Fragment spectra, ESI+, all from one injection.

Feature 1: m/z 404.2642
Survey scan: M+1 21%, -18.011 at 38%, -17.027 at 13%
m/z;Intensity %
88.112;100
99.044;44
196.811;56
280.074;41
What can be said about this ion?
Fragments: 99.044 C5H7O2+, 88.112 C5H14N+. Ion formula probably C20H38NO7+. RT = 2.5 min Energy setting: 30.

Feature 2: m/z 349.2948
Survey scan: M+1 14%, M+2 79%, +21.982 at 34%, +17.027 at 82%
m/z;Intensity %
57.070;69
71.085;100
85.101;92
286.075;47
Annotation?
The ion is C19H41O5+. This scan alone may not settle the call. RT = 2.5 min Energy setting: 30.

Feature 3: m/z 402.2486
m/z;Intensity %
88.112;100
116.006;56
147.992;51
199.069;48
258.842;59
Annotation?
Ion formula probably C20H36NO7+. This scan alone may not settle the call. Much of the strong signal is not assigned to this ion. The spectrum may be mixed. RT = 2.5 min Energy setting: 30.

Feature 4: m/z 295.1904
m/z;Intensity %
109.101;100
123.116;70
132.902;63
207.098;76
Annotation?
Peaks explained: 123.116 C9H15+, 109.101 C8H13+. Ion formula probably C17H27O4+. The spectrum may be mixed. RT = 2.5 min Energy setting: 30.

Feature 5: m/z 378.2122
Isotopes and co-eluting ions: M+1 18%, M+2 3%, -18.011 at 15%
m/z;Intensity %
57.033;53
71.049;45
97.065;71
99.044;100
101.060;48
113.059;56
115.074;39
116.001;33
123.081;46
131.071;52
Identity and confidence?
Ion C17H32NO8+, likely [M+NH4]+ of C17H28O8; structure open. RT = 2.5 min Energy setting: 30.
Candidates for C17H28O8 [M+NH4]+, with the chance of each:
- C(OCC(COCC1CO1)(COCC1CO1)COCC1CO1)C1CO1 (29%)
- CCC(=O)OCC(COC(=O)CC)(COC(=O)CC)COC(=O)CC (5%)
- something else (66%)

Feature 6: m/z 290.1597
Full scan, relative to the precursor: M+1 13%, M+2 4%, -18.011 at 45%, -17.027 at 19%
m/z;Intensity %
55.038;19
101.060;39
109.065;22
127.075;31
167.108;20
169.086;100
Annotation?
Ion C13H24NO6+, likely [M+NH4]+ of C13H20O6; structure open. RT = 2.5 min Energy setting: 30.

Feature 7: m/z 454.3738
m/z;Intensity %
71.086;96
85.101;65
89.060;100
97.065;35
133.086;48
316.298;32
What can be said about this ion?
Main product ions: 89.060 C4H9O2+, 71.086 C5H11+. [M+NH4]+ of C23H48O7; a weak lead is CCCCCCCCCCCOCCOCCOCCOCCOCCOCCO or something close to it. Likely class: Organooxygen compounds. The spectrum may be mixed. RT = 2.5 min Energy setting: 30.
Candidates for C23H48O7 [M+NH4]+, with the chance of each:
- CCCCCCCCCCCOCCOCCOCCOCCOCCOCCO (59%)
- something else (41%)

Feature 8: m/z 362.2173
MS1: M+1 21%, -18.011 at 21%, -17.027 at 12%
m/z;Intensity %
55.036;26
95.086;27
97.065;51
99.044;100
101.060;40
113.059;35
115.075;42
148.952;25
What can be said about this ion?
Assigned ions: 115.075 C6H11O2+, 101.060 C5H9O2+, 99.044 C5H7O2+, 97.065 C6H9O+. Ion C17H32NO7+, likely [M+NH4]+ of C17H28O7; structure open. RT = 2.5 min Energy setting: 30.
Candidates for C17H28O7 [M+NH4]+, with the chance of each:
- [6-oxo-6-(2-prop-2-enoyloxyethoxy)hexyl] 6-hydroxyhexanoate, C=CC(=O)OCCOC(=O)CCCCCOC(=O)CCCCCO (11%)
- C=CC(=O)OCCCOC(C1COC(C)(C)O1)C1COC(C)(C)O1 (4%)
- something else (85%)

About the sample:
MS platform: Thermo Orbitrap ID-X Tribrid
Run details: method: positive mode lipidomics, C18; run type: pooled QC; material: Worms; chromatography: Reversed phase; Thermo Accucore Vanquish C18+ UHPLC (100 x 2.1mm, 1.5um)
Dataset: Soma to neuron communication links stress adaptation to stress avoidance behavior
